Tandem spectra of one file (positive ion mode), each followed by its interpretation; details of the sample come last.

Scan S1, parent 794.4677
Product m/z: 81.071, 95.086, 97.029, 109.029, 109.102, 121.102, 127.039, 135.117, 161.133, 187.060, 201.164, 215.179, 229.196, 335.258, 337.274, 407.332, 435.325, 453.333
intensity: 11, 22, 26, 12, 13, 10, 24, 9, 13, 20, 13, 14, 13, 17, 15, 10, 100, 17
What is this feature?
Ion formula probably C42H68NO13+. Retention time: 7.4 min.
Chance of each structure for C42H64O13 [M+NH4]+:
  CC1(C)CCC2(C(=O)O)CCC3(C)C(=CCC4C5(C)CCC(C(=O)C6OC(OC=O)C(O)C(OC7OCC(O)C(O)C7O)C6O)C(C)(C)C5CCC43C)C2C1, p=0.11
  none of these, p=0.89
Fragment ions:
  435.325 C30H43O2+
  407.332 C29H43O+
  337.274 C21H37O3+
  335.258 C21H35O3+
  229.196 C17H25+
  215.179 C16H23+
  201.164 C15H21+
  187.060 C8H11O5+
  161.133 C12H17+
  135.117 C10H15+
  121.102 C9H13+
  109.102 C8H13+
  109.029 C6H5O2+
  97.029 C5H5O2+
  95.086 C7H11+
  81.071 C6H9+

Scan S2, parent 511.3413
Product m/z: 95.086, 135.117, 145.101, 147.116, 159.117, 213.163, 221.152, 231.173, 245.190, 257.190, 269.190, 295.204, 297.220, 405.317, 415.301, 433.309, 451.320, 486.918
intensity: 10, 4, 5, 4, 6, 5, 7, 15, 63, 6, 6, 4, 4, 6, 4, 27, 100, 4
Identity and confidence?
Likely formula C32H46O5 ([M+H]+, ion C32H47O5+). Retention time: 6.7 min.
Chance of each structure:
  ganoderic acid T-Q, CC(=O)OC1CC(C(C)CCC=C(C)C(=O)O)C2(C)CC=C3C(=CCC4C(C)(C)C(=O)CCC34C)C12C as [M+H]+, p=0.21
  Ganoderic acid V, CC(=O)OC1CC(C(C)CCC=C(C)C(=O)O)C2(C)CCC3=C(C(O)CC4C(C)(C)C(=O)CCC34C)C12C as [M+H-H2O]+, p=0.04
  none of these, p=0.75
Fragment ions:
  451.320 C30H43O3+ (loss of C2H4O2)
  433.309 C30H41O2+ (loss of C2H6O3)
  405.317 C29H41O+
  269.190 C19H25O+
  257.190 C18H25O+
  245.190 C17H25O+
  159.117 C12H15+
  147.116 C11H15+
  145.101 C11H13+
  135.117 C10H15+
  95.086 C7H11+

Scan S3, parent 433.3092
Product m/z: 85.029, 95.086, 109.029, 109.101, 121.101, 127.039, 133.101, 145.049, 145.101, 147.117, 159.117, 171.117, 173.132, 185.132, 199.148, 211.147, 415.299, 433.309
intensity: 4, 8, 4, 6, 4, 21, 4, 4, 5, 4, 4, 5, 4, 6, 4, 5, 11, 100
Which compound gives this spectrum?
Losses from the precursor: H2O to 415.299. By mass alone: 173.132 C13H17+, 171.117 C13H15+, 159.117 C12H15+, 147.117 C11H15+, 145.101 C11H13+, 133.101 C10H13+, 121.101 C9H13+, 109.101 C8H13+, 109.029 C6H5O2+, 95.086 C7H11+, 85.029 C4H5O2+. Candidate ion formulas, none certain: C22H45N2O4S+ (score 0.39, explains 100%); C23H46O5P+ (score 0.09, explains 100%). Retention time: 6.8 min.

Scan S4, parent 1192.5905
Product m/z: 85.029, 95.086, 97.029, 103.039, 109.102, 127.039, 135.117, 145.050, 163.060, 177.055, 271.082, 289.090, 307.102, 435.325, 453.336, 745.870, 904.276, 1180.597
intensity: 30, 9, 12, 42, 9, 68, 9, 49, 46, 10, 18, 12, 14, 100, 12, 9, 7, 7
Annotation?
By mass alone: 135.117 C10H15+, 109.102 C8H13+, 103.039 C4H7O3+, 97.029 C5H5O2+, 95.086 C7H11+, 85.029 C4H5O2+. Retention time: 7.3 min.

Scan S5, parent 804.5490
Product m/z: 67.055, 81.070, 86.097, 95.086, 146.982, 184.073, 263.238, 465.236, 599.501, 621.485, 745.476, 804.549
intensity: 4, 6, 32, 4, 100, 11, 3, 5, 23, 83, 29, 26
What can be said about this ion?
A weak lead: PC 36:4, C44H80NO8P, [M+Na]+. Retention time: 8.3 min.
Fragment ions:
  804.549 C44H80NNaO8P+ (precursor)
  745.476 C41H71NaO8P+ (loss of C3H9N)
  146.982 C2H5NaO4P+
  95.086 C7H11+
  86.097 C5H12N+
  81.070 C6H9+

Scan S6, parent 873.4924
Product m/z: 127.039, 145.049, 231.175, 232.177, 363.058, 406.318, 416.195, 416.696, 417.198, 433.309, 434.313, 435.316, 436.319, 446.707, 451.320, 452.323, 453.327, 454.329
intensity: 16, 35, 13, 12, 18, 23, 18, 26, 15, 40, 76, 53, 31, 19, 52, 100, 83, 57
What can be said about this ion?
Ion formula probably C43H73N2O16+. Another ion of the same compound would help confirm this. Retention time: 6.6 min.
Fragment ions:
  454.329 C26H46O6+•
  453.327 C32H41N2+
  452.323 C22H46NO8+
  451.320 C30H43O3+
  434.313 C22H44NO7+
  433.309 C30H41O2+
  416.195 C22H28N2O6+•
  406.318 C21H44NO6+
  363.058 C16H13NO9+•
  231.175 C16H23O+
  145.049 C6H9O4+

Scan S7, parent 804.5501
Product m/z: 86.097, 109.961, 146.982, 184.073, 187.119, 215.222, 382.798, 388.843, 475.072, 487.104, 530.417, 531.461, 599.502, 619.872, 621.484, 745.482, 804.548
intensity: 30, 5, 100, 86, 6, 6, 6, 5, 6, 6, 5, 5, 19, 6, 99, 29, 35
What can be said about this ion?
Composition C46H79NO8P+; not identified further. Class: Glycerophospholipids. Retention time: 7.9 min.
Fragment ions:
  804.548 C46H79NO8P+ (precursor)
  745.482 C43H70O8P+ (loss of C3H9N)
  621.484 C34H70O7P+
  599.502 C39H67O4+
  184.073 C5H15NO4P+
  86.097 C5H12N+

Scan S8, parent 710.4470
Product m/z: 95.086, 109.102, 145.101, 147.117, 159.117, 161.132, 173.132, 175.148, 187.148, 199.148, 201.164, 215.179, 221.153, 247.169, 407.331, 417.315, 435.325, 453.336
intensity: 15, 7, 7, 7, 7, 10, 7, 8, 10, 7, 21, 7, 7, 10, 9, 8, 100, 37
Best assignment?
Likely formula C38H60O11 ([M+NH4]+, ion C38H64NO11+). Some main peaks are unassigned, so the spectrum may be mixed. Retention time: 6.9 min.

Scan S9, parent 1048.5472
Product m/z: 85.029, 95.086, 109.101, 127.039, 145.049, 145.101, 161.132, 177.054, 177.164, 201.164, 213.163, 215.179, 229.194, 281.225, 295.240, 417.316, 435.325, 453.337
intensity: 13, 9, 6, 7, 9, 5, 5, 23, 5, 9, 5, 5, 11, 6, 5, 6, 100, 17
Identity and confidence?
Ion formula probably C54H82NO19+. Retention time: 7.3 min.
Chance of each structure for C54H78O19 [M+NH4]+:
  COc1ccc(C(=O)OC2CC3(C(=O)O)CC4CC45C(=CCC4C6(C)CCC(OC7OC(CO)C(O)C(O)C7OC7OCC(OC8OCC(O)C(O)C8O)C(O)C7O)C(C)(C)C6CCC45C)C3CC2(C)C)cc1, p=0.14
  none of these, p=0.86
Fragment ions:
  453.337 C30H45O3+
  435.325 C30H43O2+
  417.316 C30H41O+
  229.194 C17H25+
  215.179 C16H23+
  213.163 C16H21+
  201.164 C15H21+
  177.164 C13H21+
  177.054 C10H9O3+
  161.132 C12H17+
  145.101 C11H13+
  145.049 C6H9O4+
  109.101 C8H13+
  95.086 C7H11+
  85.029 C4H5O2+

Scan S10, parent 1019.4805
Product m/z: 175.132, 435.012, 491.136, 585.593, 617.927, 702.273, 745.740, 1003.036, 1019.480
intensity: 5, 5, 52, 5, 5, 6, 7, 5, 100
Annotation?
Likely formula C50H76O20 ([M+Na]+, ion C50H76NaO20+). Another ion of the same compound would help confirm this. Retention time: 6.8 min.

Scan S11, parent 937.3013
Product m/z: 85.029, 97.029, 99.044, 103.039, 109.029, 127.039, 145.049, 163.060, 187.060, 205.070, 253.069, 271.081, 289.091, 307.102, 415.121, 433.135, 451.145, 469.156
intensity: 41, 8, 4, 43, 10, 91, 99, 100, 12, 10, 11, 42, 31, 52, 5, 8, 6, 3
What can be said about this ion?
Likely formula C36H56O28 ([M+H]+, ion C36H57O28+). Retention time: 6.8 min.
Fragment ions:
  451.145 C18H27O13+
  433.135 C18H25O12+
  307.102 C12H19O9+
  289.091 C12H17O8+
  271.081 C12H15O7+
  187.060 C8H11O5+
  163.060 C6H11O5+
  145.049 C6H9O4+
  109.029 C6H5O2+
  103.039 C4H7O3+
  99.044 C5H7O2+
  97.029 C5H5O2+
  85.029 C4H5O2+

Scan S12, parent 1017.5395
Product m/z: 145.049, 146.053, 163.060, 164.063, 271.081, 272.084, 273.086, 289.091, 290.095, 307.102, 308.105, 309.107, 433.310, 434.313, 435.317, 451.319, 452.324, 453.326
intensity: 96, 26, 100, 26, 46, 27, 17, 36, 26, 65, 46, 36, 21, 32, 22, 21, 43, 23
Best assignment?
Ion formula probably C50H82NO20+. What was isolated is the M+1 isotope of that ion. Retention time: 6.7 min.

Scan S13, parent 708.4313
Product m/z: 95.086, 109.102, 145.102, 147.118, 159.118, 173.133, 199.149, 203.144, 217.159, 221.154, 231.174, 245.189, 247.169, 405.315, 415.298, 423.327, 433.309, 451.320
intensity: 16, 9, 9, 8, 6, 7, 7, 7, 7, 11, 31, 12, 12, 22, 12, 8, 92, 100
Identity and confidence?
Likely formula C38H58O11 ([M+NH4]+, ion C38H62NO11+). Retention time: 7.3 min.
Fragment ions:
  451.320 C30H43O3+
  423.327 C29H43O2+
  405.315 C29H41O+
  247.169 C16H23O2+
  245.189 C17H25O+
  231.174 C16H23O+
  221.154 C14H21O2+
  217.159 C15H21O+
  203.144 C14H19O+
  199.149 C15H19+
  173.133 C13H17+
  159.118 C12H15+
  147.118 C11H15+
  145.102 C11H13+
  109.102 C8H13+
  95.086 C7H11+

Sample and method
Organism: Hechtia texensis
Instrument: Orbitrap Fusion
This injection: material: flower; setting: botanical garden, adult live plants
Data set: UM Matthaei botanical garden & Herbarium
Keywords: Plant peptides
Repository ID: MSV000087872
